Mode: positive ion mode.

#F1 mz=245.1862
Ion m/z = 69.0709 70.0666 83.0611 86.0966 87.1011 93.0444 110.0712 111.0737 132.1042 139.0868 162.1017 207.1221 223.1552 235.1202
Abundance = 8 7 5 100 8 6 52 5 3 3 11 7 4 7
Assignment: Likely formula C12H24N2O3 ([M+H]+, ion C12H25N2O3+). Class: Carboxylic acids and derivatives. A better scan would help confirm this. Retention 148 s.
Annotated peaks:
  93.0444: C5H5N2+
  86.0966: C5H12N+
  83.0611: C4H7N2+

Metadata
Source: Mus musculus
Mass spectrometer: impact
Study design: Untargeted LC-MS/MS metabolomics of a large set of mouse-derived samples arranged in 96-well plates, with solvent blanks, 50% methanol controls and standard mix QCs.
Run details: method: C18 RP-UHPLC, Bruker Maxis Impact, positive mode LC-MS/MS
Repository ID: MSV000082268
